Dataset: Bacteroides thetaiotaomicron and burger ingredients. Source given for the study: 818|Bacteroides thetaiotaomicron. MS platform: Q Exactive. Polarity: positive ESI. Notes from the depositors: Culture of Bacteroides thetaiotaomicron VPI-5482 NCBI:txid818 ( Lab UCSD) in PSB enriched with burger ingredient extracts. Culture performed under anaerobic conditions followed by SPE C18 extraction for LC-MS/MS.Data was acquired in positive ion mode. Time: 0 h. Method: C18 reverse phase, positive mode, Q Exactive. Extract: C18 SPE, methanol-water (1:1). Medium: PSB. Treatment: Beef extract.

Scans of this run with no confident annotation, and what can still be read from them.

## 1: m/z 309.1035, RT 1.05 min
309.1046 25 C15H15F2N2O3+ (precursor)
267.0942 17 C13H13F2N2O2+ loss of C2H2O
249.0836 26 C13H11F2N2O+ loss of C2H4O2
223.1043 100 C12H13F2N2+ loss of C3H2O3
194.0776 13 C11H10F2N+
129.1024 13
104.9924 13
90.9768 17
84.0809 16 C5H10N+
70.0655 17 C4H8N+
Tentative composition C15H15F2N2O3+. Confidence 0.72.

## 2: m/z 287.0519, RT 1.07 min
287.0519 100 C9H13KN4NaO3+ (precursor)
269.0411 4 C9H11KN4NaO2+ loss of H2O
169.0608 3
129.1023 9 C6H13N2O+
110.0714 5 C5H8N3+
90.9768 5
84.0810 11 C5H10N+
84.0446 4 C4H6NO+
75.0556 5 C2H7N2O+
70.0655 13 C4H8N+
Tentative composition C9H13KN4NaO3+. Another ion of the same compound would help confirm this. Confidence 0.76.

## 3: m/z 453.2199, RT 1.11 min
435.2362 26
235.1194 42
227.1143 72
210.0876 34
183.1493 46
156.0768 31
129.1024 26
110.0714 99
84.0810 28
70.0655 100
Possibly a dimer of the ion at 227.1143. Fragments with one fitting formula: 156.0768 C6H10N3O2+, 129.1024 C6H13N2O+, 110.0714 C5H8N3+, 84.0810 C5H10N+, 70.0655 C4H8N+. Commonly read as 110.0714 (histidine immonium), 84.0810 (lysine or pipecolate immonium), 70.0655 (proline immonium), though other structures fit. Tentative formulas, best first: C17H33N4O10+ 0.09. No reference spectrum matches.

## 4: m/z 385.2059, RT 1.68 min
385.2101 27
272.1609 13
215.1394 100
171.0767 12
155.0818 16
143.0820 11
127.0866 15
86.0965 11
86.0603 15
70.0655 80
Fragments with one fitting formula: 171.0767 C7H11N2O3+, 155.0818 C7H11N2O2+, 143.0820 C6H11N2O2+, 127.0866 C6H11N2O+, 86.0965 C5H12N+, 86.0603 C4H8NO+, 70.0655 C4H8N+. Commonly read as 70.0655 (proline immonium), though other structures fit. No confident formula. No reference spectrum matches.

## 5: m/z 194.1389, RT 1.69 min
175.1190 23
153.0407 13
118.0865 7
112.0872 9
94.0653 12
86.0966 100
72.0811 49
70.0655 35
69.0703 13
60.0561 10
Fragments with one fitting formula: 118.0865 C5H12NO2+, 86.0966 C5H12N+, 72.0811 C4H10N+. Commonly read as 86.0966 (leucine or isoleucine immonium), though other structures fit. Tentative formulas, best first: C8H20NO4+ 0.72. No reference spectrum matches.

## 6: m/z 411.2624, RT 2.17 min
377.4259 1
213.1534 1
213.1236 100 C10H17N2O3+
199.1446 3
171.1496 7 C9H19N2O+
120.0811 1
116.0708 14 C5H10NO2+
86.0968 2
72.0812 11 C4H10N+
70.0655 33 C4H8N+
Likely CC(C)C(N)C(=O)NC(C(=O)N1CCCC1C(=O)N1CCCC1C(=O)O)C(C)C or a close isomer (C20H34N4O5, [M+H]+). Confidence 0.76.
Candidates for C20H34N4O5 [M+H]+, with the chance of each: CC(C)C(N)C(=O)NC(C(=O)N1CCCC1C(=O)N1CCCC1C(=O)O)C(C)C, p=76% | something else, p=24%

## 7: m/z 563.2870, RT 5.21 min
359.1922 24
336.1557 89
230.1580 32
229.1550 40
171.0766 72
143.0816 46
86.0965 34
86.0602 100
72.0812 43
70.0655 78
Fragments with one fitting formula: 171.0766 C7H11N2O3+, 143.0816 C6H11N2O2+, 86.0965 C5H12N+, 86.0602 C4H8NO+, 72.0812 C4H10N+, 70.0655 C4H8N+. Commonly read as 86.0965 (leucine or isoleucine immonium), 70.0655 (proline immonium), though other structures fit. Tentative formulas, best first: C31H39N4O6+ 0.10. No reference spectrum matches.

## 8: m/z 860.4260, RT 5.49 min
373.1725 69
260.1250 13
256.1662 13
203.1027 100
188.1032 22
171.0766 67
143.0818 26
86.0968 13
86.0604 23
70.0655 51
Fragments with one fitting formula: 171.0766 C7H11N2O3+, 143.0818 C6H11N2O2+, 86.0968 C5H12N+, 86.0604 C4H8NO+, 70.0655 C4H8N+. Commonly read as 70.0655 (proline immonium), though other structures fit. No confident formula. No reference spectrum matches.
